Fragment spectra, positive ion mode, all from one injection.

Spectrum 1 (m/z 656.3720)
- 576.4147   100 (C30H58NO9+ (loss of SO3))
- 277.2185   98
- 559.3873   97 (C30H55O9+ (loss of H3NO3S))
- 133.0872   92
- 233.1924   52
- 177.1136   50
- 447.2619   46 (C22H39O9+)
- 577.4170   38
- 560.3914   36
- 89.0607   35 (C4H9O2+)
- 165.0927   34
- 321.2460   22
- 278.2218   20
- 581.3699   20 (C29H57O9S+ (loss of CHNO3))
- 209.1190   19 (C12H17O3+)
- 121.0659   17 (C8H9O+)
- 221.1402   14
- 448.2658   12
- 147.0817   10
- 234.1958   8
- 578.4210   8
- 265.1667   7 (C12H25O6+)
What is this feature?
Best ion formula, uncertain: C30H58NO12S+. Confidence 0.88. Retention time: 377 s.

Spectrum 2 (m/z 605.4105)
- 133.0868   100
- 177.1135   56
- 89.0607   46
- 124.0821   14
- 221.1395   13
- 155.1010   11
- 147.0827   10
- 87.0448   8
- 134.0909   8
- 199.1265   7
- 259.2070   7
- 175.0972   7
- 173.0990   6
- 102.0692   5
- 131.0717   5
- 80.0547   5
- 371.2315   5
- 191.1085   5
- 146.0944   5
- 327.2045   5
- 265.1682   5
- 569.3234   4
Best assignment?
Small ions: 89.0607 C4H9O2+, 87.0448 C4H7O2+. No formula scored well. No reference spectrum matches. Retention time: 377 s.

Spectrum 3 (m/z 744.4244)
- 664.4670   100 (C34H66NO11+ (loss of SO3))
- 277.2184   54
- 133.0870   54
- 647.4407   46 (C34H63O11+ (loss of H3NO3S))
- 665.4707   36
- 177.1136   33
- 233.1920   26
- 89.0607   21 (C4H9O2+)
- 648.4441   19
- 165.0923   14
- 321.2446   13
- 278.2222   11
- 669.4233   10 (C33H65O11S+ (loss of CHNO3))
- 535.3159   10 (C26H47O11+)
- 666.4738   9
- 221.1407   9
- 209.1195   7
- 121.0660   7 (C8H9O+)
- 147.0818   6
- 259.2084   6
- 131.0711   5
- 175.0983   5
What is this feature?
Best ion formula, uncertain: C34H66NO14S+. Confidence 0.51. Retention time: 378 s.

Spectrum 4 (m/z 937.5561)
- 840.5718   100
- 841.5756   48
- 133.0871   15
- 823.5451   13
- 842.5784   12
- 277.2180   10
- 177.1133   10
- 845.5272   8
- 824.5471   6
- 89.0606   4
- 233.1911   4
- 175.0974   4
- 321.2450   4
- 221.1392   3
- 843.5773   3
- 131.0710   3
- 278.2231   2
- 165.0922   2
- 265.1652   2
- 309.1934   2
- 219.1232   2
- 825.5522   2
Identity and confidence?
Best ion formula, uncertain: C50H81O16+. Some main peaks are unassigned, so the spectrum may be mixed. Retention time: 384 s.

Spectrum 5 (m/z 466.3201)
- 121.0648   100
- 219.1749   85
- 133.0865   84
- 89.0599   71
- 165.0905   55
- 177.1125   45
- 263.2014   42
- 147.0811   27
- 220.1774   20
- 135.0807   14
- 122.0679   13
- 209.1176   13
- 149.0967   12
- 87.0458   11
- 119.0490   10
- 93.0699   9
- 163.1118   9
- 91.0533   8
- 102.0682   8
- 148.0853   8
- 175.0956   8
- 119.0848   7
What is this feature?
Small ions: 93.0699 C7H9+, 89.0599 C4H9O2+. No formula scored well. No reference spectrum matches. Retention time: 387 s.

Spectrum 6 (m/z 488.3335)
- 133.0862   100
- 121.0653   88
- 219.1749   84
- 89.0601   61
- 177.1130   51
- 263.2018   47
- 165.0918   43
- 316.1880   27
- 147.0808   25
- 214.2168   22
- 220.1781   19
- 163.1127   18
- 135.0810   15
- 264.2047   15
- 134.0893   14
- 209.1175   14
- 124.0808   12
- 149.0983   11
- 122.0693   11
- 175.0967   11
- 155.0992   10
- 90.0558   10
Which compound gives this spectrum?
Small ions: 90.0558 C3H8NO2+, 89.0601 C4H9O2+. No formula scored well. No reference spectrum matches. Retention time: 387 s.

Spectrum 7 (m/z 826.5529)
- 133.0862   100
- 826.5536   95 (C41H80NO15+ precursor)
- 263.2014   90 (C17H27O2+)
- 219.1750   55 (C15H23O+)
- 177.1127   45
- 89.0602   38 (C4H9O2+)
- 809.5255   28 (C41H77O15+ (loss of NH3))
- 264.2047   19
- 307.2280   17 (C19H31O3+)
- 165.0914   15
- 175.0969   15
- 810.5309   14
- 131.0706   12
- 221.1388   12
- 147.0807   12
- 87.0445   11 (C4H7O2+)
- 245.1908   10 (C17H25O+)
- 220.1783   9
- 209.1177   8 (C12H17O3+)
- 121.0651   8 (C8H9O+)
- 265.1641   7 (C12H25O6+)
- 191.1071   7 (C12H15O2+)
Which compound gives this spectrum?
C41H80NO15+; most likely C41H76O15 as [M+NH4]+. No structure assigned. Confidence 0.90. Retention time: 388 s.

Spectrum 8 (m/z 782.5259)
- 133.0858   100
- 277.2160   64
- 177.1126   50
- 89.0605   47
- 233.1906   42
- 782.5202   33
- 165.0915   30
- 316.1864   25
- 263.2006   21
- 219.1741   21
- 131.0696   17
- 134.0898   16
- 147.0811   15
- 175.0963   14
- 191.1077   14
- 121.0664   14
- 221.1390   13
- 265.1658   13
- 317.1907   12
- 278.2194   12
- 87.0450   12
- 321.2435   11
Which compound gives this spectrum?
Small ions: 89.0605 C4H9O2+, 87.0450 C4H7O2+. No formula scored well. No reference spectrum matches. Retention time: 394 s.

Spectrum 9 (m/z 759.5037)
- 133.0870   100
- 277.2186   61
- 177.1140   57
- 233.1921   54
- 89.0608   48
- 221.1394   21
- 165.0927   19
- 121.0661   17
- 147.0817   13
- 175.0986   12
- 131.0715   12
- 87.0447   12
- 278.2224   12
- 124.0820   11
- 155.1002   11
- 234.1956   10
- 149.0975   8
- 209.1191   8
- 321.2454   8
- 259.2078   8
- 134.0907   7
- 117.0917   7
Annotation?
Small ions: 149.0975 C10H13O+, 121.0661 C8H9O+, 89.0608 C4H9O2+, 87.0447 C4H7O2+. No formula scored well. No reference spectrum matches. Retention time: 394 s.

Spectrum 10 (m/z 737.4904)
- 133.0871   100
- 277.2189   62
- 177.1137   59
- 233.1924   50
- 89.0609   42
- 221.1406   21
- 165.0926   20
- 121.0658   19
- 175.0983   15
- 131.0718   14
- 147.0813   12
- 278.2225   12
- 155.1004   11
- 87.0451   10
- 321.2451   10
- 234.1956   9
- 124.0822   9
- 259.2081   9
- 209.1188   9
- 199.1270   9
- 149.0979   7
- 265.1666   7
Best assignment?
Small ions: 89.0609 C4H9O2+, 87.0451 C4H7O2+. No formula scored well. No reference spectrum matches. Retention time: 395 s.

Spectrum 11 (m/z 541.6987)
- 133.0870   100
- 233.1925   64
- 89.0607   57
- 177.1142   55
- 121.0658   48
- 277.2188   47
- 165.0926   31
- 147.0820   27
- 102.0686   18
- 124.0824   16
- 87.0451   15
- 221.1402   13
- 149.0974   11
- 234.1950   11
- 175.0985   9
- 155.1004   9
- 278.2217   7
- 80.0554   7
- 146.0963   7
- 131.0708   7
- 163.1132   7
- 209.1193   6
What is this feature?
Small ions: 163.1132 C11H15O+, 149.0974 C10H13O+, 89.0607 C4H9O2+, 87.0451 C4H7O2+. No formula scored well. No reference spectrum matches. Retention time: 395 s.

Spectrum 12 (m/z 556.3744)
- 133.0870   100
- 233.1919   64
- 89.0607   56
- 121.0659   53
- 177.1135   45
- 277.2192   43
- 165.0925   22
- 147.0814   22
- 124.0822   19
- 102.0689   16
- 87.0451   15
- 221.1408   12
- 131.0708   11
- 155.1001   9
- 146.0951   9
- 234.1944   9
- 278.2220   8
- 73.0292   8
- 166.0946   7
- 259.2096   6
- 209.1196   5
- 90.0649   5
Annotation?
Small ions: 89.0607 C4H9O2+, 87.0451 C4H7O2+, 73.0292 C3H5O2+. No formula scored well. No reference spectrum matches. Retention time: 395 s.

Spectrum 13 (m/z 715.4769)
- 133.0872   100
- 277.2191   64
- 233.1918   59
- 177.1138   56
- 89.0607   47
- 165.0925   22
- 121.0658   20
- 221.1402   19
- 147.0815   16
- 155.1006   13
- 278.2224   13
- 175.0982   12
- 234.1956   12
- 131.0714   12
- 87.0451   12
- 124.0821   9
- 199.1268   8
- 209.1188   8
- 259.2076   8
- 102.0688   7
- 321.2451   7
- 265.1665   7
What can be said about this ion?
Small ions: 89.0607 C4H9O2+, 87.0451 C4H7O2+. No formula scored well. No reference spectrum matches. Retention time: 395 s.

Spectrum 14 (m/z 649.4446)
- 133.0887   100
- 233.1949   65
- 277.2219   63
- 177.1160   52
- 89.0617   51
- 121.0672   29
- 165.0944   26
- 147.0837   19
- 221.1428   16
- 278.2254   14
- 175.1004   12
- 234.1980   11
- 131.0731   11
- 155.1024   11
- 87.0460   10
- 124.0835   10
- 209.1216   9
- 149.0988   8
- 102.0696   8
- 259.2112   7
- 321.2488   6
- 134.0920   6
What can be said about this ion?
Best ion formula, uncertain: C34H63O11+. The selected precursor is its M+2 isotope peak. Retention time: 396 s.

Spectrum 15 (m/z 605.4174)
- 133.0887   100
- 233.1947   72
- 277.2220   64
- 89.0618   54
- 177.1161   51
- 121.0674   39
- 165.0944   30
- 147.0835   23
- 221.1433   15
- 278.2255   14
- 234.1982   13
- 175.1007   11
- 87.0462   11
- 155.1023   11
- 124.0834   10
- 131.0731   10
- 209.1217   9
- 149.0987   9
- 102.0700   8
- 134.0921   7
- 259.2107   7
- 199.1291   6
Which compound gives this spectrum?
Best ion formula, uncertain: C32H59O10+. The selected precursor is its M+2 isotope peak. Retention time: 397 s.

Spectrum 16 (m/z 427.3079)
- 121.0657   100 (C8H9O+)
- 233.1919   62
- 165.0925   44
- 89.0605   27
- 133.0871   24
- 277.2188   23 (C18H29O2+ from *CCOCCOc1ccc(C(C)(C)CC(C)(C)C)cc1)
- 147.0816   23
- 234.1956   12
- 315.1827   12 (C16H27O6+ from *c1ccc(OCCOCCOCCOCCOCCO)cc1)
- 209.1189   10 (C12H17O3+)
- 93.0711   9 (C7H9+)
- 122.0693   8
- 149.0977   7 (C10H13O+)
- 177.1266   6 (C12H17O+)
- 166.0959   5
- 135.0825   4
- 163.1133   4 (C11H15O+)
- 278.2216   4
- 119.0499   4
- 150.0686   3
- 159.1183   3
- 119.0861   3
Identity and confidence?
[M+H]+ of C24H42O6, probably CC(C)(C)CC(C)(C)c1ccc(OCCOCCOCCOCCOCCO)cc1. Confidence 0.72. Retention time: 407 s.
Structure candidates for C24H42O6 [M+H]+, most likely first: CC(C)(C)CC(C)(C)c1ccc(OCCOCCOCCOCCOCCO)cc1, p=72%; CCCCCC(C)(C)c1ccc(OCCOCCOCCOCCOCCO)cc1, p=3%; something else, p=25%

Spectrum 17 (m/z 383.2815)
- 121.0658   100 (C8H9O+)
- 165.0920   30
- 233.1917   25
- 89.0606   17
- 271.1552   12 (C14H23O5+)
- 147.0812   11
- 93.0709   11 (C7H9+)
- 122.0694   8
- 133.0871   8
- 209.1190   6 (C12H17O3+)
- 277.2175   6 (C18H29O2+)
- 234.1952   5
- 103.0552   4 (C8H7+)
- 150.0692   4
- 149.0975   4
- 119.0497   4
- 166.0959   4
- 91.0558   3
- 177.1275   3
- 119.0860   3
- 118.0781   3
- 135.0820   3
What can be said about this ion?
Tentatively Triton X-45(n=4), CC(C)(C)CC(C)(C)c1ccc(OCCOCCOCCOCCO)cc1 (C22H38O5, [M+H]+). Confidence 0.69. Retention time: 407 s.
Structure candidates for C22H38O5 [M+H]+, most likely first: Triton X-45(n=4), CC(C)(C)CC(C)(C)c1ccc(OCCOCCOCCOCCO)cc1, p=69%; something else, p=31%

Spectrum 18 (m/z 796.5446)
- 133.0867   100
- 796.5447   96 (C40H78NO14+ precursor)
- 277.2176   80 (C18H29O2+)
- 177.1136   52
- 89.0604   43 (C4H9O2+)
- 779.5179   35 (C40H75O14+ (loss of NH3))
- 233.1914   34
- 165.0920   22
- 278.2214   16
- 780.5209   16
- 147.0814   15
- 149.0968   15 (C10H13O+)
- 121.0656   14 (C8H9O+)
- 221.1397   14
- 175.0977   14
- 321.2440   13 (C20H33O3+)
- 131.0708   11
- 209.1184   11 (C12H17O3+)
- 163.1126   9 (C11H15O+)
- 259.2074   7 (C18H27O+)
- 87.0447   7 (C4H7O2+)
- 191.1079   7 (C12H15O2+)
Best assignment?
[M+NH4]+ of C40H74O14; a weak lead is Triton X-100.13, CC(C)(C)CC(C)(C)c1ccc(OCCOCCOCCOCCOCCOCCOCCOCCOCCOCCOCCOCCOCCO)cc1 or something close to it. Confidence 0.52. Retention time: 408 s.
Structure candidates for C40H74O14 [M+NH4]+, most likely first: Triton X-100.13, CC(C)(C)CC(C)(C)c1ccc(OCCOCCOCCOCCOCCOCCOCCOCCOCCOCCOCCOCCOCCO)cc1, p=33%; CCCCCCCCc1ccc(OCCOCCOCCOCCOCCOCCOCCOCCOCCOCCOCCOCCOCCO)cc1, p=11%; something else, p=56%

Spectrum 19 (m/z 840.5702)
- 840.5707   100 (C42H82NO15+ precursor)
- 133.0865   94
- 277.2177   71 (C18H29O2+)
- 177.1132   51
- 89.0604   41 (C4H9O2+)
- 233.1910   38
- 823.5435   29 (C42H79O15+ (loss of NH3))
- 165.0917   17
- 321.2437   16 (C20H33O3+)
- 824.5450   15
- 278.2202   14
- 175.0975   14
- 221.1393   13
- 121.0654   12 (C8H9O+)
- 147.0814   11
- 131.0711   11
- 209.1175   10 (C12H17O3+)
- 149.0962   10 (C10H13O+)
- 87.0446   8 (C4H7O2+)
- 234.1942   8
- 265.1650   8 (C12H25O6+)
- 259.2070   7 (C18H27O+)
What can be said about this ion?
C42H82NO15+; most likely C42H78O15 as [M+NH4]+. No structure assigned. Confidence 0.71. Retention time: 410 s.
Structure candidates for C42H78O15 [M+NH4]+, most likely first: Triton X-100.14, CC(C)(C)CC(C)(C)c1ccc(OCCOCCOCCOCCOCCOCCOCCOCCOCCOCCOCCOCCOCCOCCO)cc1, p=30%; CCCCCCCCc1ccc(OCCOCCOCCOCCOCCOCCOCCOCCOCCOCCOCCOCCOCCOCCO)cc1, p=15%; something else, p=55%

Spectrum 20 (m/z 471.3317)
- 121.0649   100 (C8H9O+)
- 165.0914   48
- 233.1910   46
- 89.0600   43
- 133.0862   41
- 277.2168   29 (C18H29O2+)
- 147.0812   28
- 149.0963   21 (C10H13O+)
- 93.0702   15 (C7H9+)
- 177.1132   15
- 135.0820   11 (C9H11O+)
- 359.2076   10 (C18H31O7+)
- 209.1180   10 (C12H17O3+)
- 122.0690   9
- 163.1124   9 (C11H15O+)
- 166.0956   8
- 234.1939   7
- 278.2188   6
- 119.0494   6 (C8H7O+)
- 91.0553   6 (C7H7+)
- 107.0485   5 (C7H7O+)
- 103.0555   5 (C8H7+)
What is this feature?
Tentatively CC(C)(C)CC(C)(C)c1ccc(OCCOCCOCCOCCOCCOCCO)cc1 (C26H46O7, [M+H]+). Confidence 0.64. Retention time: 413 s.
Structure candidates for C26H46O7 [M+H]+, most likely first: CC(C)(C)CC(C)(C)c1ccc(OCCOCCOCCOCCOCCOCCO)cc1, p=64%; something else, p=36%

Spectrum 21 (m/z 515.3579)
- 233.1909   100
- 121.0651   83 (C8H9O+)
- 133.0862   61
- 277.2161   57 (C18H29O2+)
- 89.0597   48
- 165.0914   40
- 147.0806   28
- 177.1138   23
- 234.1952   16
- 209.1184   15 (C12H17O3+)
- 163.1128   15 (C11H15O+)
- 135.0806   15 (C9H11O+)
- 149.0961   14 (C10H13O+)
- 278.2203   14
- 221.1371   11
- 122.0669   9
- 134.0904   8
- 124.0816   8
- 87.0421   7
- 166.0933   7
- 191.1083   7 (C12H15O2+)
- 403.2276   7
Identity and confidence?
Tentatively CC(C)(C)CC(C)(C)c1ccc(OCCOCCOCCOCCOCCOCCOCCO)cc1 (C28H50O8, [M+H]+). Confidence 0.64. Retention time: 415 s.
Structure candidates for C28H50O8 [M+H]+, most likely first: CC(C)(C)CC(C)(C)c1ccc(OCCOCCOCCOCCOCCOCCOCCO)cc1, p=64%; CCCCCCCCc1ccc(OCCOCCOCCOCCOCCOCCOCCO)cc1, p=3%; something else, p=33%

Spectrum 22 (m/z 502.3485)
- 133.0865   100
- 247.2051   91 (C17H27O+)
- 89.0598   79
- 121.0654   64 (C8H9O+)
- 147.0807   46
- 165.0910   45
- 291.2317   36
- 177.1121   34
- 87.0445   19 (C4H7O2+)
- 248.2110   17
- 155.0984   15
- 102.0675   14
- 221.1392   14
- 71.0854   12 (C5H11+)
- 135.0803   12 (C9H11O+)
- 149.0943   11
- 292.2344   10
- 500.7951   8
- 134.0896   8
- 277.2142   8
- 122.0707   8
- 117.0899   8
Which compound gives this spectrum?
Best ion formula, uncertain: C24H53ClNO7+. This spectrum alone may not be enough to confirm it. Confidence 0.65. Retention time: 416 s.

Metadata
Mass spectrometer: maXis
Run type: blank
Method: C18 RP-UHPLC, Bruker maXis Impact
Study: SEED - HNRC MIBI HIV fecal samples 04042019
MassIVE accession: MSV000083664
